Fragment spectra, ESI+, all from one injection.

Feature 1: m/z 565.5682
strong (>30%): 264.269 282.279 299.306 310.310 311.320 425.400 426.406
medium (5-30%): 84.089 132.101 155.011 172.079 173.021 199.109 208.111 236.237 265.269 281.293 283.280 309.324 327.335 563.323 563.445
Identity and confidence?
Best ion formula, uncertain: C36H73N2O2+. Observed at 10.0 min.

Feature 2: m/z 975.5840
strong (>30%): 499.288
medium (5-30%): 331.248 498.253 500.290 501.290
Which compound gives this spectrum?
Ion C48H88NaO18+, likely [2M+Na]+ of C24H44O9; structure open. This ion alone may not settle the call. Confidence 0.80. Observed at 6.7 min.
Annotated peaks: 331.248 = C18H35O5+; 501.290 = C22H45O12+

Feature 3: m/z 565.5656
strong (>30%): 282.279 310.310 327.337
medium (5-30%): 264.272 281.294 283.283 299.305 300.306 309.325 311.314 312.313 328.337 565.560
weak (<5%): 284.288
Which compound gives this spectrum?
Likely N-[2-(hexadecanoylamino)ethyl]octadecanamide, CCCCCCCCCCCCCCCCCC(=O)NCCNC(=O)CCCCCCCCCCCCCCC or a close isomer (C36H72N2O2, [M+H]+). Confidence 0.72. Observed at 10.4 min.
Structure candidates for C36H72N2O2 [M+H]+, most likely first: 0.72 N-[2-(hexadecanoylamino)ethyl]octadecanamide, CCCCCCCCCCCCCCCCCC(=O)NCCNC(=O)CCCCCCCCCCCCCCC; 0.28 not listed
Annotated peaks: 281.294 = C18H37N2+; 282.279 = C18H36NO+; 299.305 = C18H39N2O+; 309.325 = C20H41N2+; 310.310 = C20H40NO+; 327.337 = C20H43N2O+; 565.560 = C36H73N2O2+ precursor

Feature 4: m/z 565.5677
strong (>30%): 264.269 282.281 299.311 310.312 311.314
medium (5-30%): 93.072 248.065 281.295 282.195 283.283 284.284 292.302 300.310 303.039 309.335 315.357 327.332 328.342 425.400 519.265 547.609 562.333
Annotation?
Best ion formula, uncertain: C36H73N2O2+. Much of the strong signal is not assigned to this ion. Observed at 11.2 min.

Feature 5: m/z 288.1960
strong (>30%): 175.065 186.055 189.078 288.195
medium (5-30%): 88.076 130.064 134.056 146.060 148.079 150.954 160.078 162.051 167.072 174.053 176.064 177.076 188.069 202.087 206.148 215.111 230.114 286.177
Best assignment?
The ion is C18H26NO2+. Much of the strong signal is not assigned to this ion. Observed at 11.8 min.

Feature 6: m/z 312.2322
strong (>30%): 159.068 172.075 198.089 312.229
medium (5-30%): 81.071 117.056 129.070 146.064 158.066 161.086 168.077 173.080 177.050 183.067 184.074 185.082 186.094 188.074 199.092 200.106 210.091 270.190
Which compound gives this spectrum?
Ion C21H30NO+, likely [M+H]+ of C21H29NO; structure open. Observed at 7.0 min.

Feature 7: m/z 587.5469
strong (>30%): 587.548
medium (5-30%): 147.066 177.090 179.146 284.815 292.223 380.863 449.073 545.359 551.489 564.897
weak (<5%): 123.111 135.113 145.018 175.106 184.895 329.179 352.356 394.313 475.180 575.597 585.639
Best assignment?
The ion is C36H72N2NaO2+. This ion alone may not settle the call. Observed at 10.5 min.

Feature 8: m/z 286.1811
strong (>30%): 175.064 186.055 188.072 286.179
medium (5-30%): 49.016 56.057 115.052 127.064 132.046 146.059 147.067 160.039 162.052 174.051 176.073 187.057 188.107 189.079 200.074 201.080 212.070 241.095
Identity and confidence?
Ion C18H24NO2+, likely [M+H]+ of C18H23NO2; structure open. Class: Quinolines and derivatives. Confidence 0.89. Observed at 11.9 min.
Structure candidates for C18H23NO2 [M+H]+, most likely first: 0.30 1-hydroxy-2-(non-1-en-1-yl)quinolin-4-one, CCCCCCCC=Cc1cc(=O)c2ccccc2n1O; 0.12 CCCCCCCC=Cc1[nH]c2ccccc2c(=O)c1O (in silico); 0.58 not listed
Annotated peaks: 146.059 = C9H8NO+; 160.039 = C9H6NO2+; 186.055 = C11H8NO2+; 188.107 = C12H14NO+; 286.179 = C18H24NO2+ precursor

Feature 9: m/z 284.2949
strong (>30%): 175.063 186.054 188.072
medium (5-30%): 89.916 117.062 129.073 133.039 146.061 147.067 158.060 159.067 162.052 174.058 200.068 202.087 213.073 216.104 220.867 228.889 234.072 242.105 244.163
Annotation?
Best ion formula, uncertain: C18H38NO+. Much of the strong signal is not assigned to this ion. Observed at 9.9 min.

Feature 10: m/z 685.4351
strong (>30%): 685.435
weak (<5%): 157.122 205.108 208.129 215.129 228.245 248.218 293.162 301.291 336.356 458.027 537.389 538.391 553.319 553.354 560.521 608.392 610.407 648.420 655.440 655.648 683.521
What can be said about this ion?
The ion is C42H63NaO4P+. This ion alone may not settle the call. Observed at 12.8 min.

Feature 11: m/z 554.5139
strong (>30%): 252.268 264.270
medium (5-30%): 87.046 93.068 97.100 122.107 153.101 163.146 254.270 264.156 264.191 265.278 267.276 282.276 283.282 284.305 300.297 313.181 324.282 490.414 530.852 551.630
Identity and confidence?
Likely the lipid Cer 34:1;O3 (C34H67NO4, [M+H]+). Confidence 0.75. Observed at 11.8 min.
Annotated peaks: 97.100 = C7H13+; 252.268 = C17H34N+; 264.270 = C18H34N+

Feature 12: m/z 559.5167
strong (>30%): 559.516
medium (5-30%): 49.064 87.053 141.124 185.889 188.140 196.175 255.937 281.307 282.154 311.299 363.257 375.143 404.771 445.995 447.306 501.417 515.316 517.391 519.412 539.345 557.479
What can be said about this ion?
Best ion formula, uncertain: C34H68N2NaO2+. This ion alone may not settle the call. Observed at 10.4 min.

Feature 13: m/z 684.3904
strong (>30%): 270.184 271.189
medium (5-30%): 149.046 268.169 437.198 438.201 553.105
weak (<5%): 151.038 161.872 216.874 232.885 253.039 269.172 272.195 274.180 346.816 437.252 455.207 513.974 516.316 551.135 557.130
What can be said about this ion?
Formula candidates: C42H54NO7+ (67% of fragment height). Observed at 6.1 min.

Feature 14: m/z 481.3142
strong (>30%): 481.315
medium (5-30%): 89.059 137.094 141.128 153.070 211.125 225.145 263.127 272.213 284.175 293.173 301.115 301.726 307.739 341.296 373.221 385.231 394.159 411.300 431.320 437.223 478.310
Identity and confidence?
Low-mass fragments fit 141.128 C9H17O+, 89.059 C4H9O2+. Possible markers: 89.059 (polyethylene glycol unit). Observed at 7.9 min.

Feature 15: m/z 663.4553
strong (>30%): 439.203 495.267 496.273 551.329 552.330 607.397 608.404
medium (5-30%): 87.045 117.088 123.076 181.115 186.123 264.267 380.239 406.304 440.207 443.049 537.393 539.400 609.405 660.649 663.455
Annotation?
Tentatively Tris(2,4-di-tert-butylphenyl)phosphate, CC(C)(C)c1ccc(OP(=O)(Oc2ccc(C(C)(C)C)cc2C(C)(C)C)Oc2ccc(C(C)(C)C)cc2C(C)(C)C)c(C(C)(C)C)c1 (C42H63O4P, [M+H]+). Observed at 12.8 min.

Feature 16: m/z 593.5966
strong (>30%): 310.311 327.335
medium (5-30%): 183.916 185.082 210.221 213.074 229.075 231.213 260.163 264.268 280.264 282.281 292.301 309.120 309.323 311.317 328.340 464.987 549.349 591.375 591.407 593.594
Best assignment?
Best ion formula, uncertain: C38H77N2O2+. Observed at 10.1 min.

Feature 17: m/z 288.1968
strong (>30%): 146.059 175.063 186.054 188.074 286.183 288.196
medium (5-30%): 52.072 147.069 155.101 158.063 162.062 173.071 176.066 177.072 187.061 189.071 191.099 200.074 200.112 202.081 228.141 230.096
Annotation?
The ion is C18H26NO2+. Much of the strong signal is not assigned to this ion. Observed at 11.5 min.

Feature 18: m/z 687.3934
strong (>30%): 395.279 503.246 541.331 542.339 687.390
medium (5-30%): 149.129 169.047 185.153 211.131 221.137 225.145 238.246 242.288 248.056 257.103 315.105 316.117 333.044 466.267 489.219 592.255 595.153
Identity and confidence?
Best ion formula, uncertain: C33H60NaO13+. Confidence 0.56. Observed at 7.2 min.
Structure candidates for C33H60O13 [M+Na]+, most likely first: 0.05 CCCCCCCC(CC(=O)O)OC(=O)CC(CCCCCCC)OC1OC(C)C(O)C(OC2OC(C)C(O)C(O)C2CO)C1O; 0.05 CCCCCCCC(CC(=O)OC)OC(=O)CC(CCCCCCC)OC1OC(C)C(O)C(O)C1OC1OC(C)C(O)C(O)C1O (in silico); 0.90 not listed
Annotated peaks: 169.047 = C6H10NaO4+; 185.153 = C11H21O2+; 221.137 = C10H21O5+; 225.145 = C11H22NaO3+; 257.103 = C12H17O6+; 315.105 = C12H20NaO8+; 541.331 = C27H50NaO9+; 687.390 = C33H60NaO13+ precursor

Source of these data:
Study organism: Homo sapiens
MS platform: maXis
Study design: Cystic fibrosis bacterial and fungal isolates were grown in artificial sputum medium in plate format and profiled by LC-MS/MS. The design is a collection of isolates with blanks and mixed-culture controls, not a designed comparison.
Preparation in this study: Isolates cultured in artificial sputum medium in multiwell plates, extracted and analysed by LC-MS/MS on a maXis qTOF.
Material: culture
Medium: artificial sputum medium
Data set: CF Strains ASM Media
Tags: Cystic Fibrosis, isolates, pathogen
Repository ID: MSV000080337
